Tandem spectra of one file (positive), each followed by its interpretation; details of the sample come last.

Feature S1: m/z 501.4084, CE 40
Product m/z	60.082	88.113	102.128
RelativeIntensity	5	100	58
label	C3H10N+	C5H14N+	C6H16N+
Annotation: Best ion formula, uncertain: C24H57N2O8+. Another ion of the same compound would help confirm this. Confidence 0.62. Observed at 1019 s.

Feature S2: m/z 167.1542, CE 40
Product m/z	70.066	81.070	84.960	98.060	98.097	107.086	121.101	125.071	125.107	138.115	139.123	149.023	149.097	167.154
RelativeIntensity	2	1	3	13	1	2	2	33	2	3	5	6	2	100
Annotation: Best ion formula, uncertain: C10H19N2+. Observed at 1022 s.

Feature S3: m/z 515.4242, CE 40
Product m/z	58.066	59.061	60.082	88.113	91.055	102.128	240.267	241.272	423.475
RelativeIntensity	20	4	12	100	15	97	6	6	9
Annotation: Formula candidates: C29H59N2O3S+ 0.41. Small ions: 102.128 C6H16N+, 91.055 C7H7+, 88.113 C5H14N+, 60.082 C3H10N+, 58.066 C3H8N+. Observed at 1022 s.

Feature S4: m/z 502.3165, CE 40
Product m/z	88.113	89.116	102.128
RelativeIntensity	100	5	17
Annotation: Best ion formula, uncertain: C29H44NO6+. This spectrum alone may not be enough to confirm it. Confidence 0.71. The spectrum may be mixed. Observed at 1022 s.

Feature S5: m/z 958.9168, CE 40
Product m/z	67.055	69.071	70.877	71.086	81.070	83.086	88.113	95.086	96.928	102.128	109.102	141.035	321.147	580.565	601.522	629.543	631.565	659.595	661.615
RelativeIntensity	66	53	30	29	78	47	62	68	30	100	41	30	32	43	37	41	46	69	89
label	C5H7+	C5H9+	-	C5H11+	C6H9+	C6H11+	C5H14N+	C7H11+	-	C6H16N+	C8H13+	-	-	C37H74NO3+	-	-	C41H75O4+	C43H79O4+	C43H81O4+
Annotation: Best ion formula, uncertain: C62H120NO5+. Another ion of the same compound would help confirm this. Confidence 0.50. Observed at 1023 s.

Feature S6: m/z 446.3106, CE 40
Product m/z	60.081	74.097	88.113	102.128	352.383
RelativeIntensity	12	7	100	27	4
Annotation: Formula candidates: C23H44NO7+ 0.84. The first would be C23H43NO7 as [M+H]+. Assuming C23H44NO7+: main product ions: 102.128 C6H16N+, 88.113 C5H14N+, 74.097 C4H12N+, 60.081 C3H10N+. Observed at 1026 s.

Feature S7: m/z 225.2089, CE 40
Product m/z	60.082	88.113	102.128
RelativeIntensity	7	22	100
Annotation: Small ions: 102.128 C6H16N+, 88.113 C5H14N+, 60.082 C3H10N+. Observed at 1027 s.

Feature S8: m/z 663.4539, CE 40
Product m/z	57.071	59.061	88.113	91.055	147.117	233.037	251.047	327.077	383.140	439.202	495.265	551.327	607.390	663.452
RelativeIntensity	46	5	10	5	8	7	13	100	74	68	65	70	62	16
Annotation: Small ions: 147.117 C11H15+, 88.113 C5H14N+, 57.071 C4H9+. Observed at 1030 s.

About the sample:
Organism: Mus musculus
MS platform: Thermo Q Exactive Plus Orbitrap
Study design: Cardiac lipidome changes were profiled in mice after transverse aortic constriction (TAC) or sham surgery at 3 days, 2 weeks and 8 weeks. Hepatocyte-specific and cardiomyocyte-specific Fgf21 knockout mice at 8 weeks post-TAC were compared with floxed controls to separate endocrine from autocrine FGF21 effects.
Treatment: sham surgery (control)
Method: positive ion mode, reversed phase C18
Genotype: Fgf21 floxed control (wild type)
Time: 2 weeks post-surgery
Material: heart
Data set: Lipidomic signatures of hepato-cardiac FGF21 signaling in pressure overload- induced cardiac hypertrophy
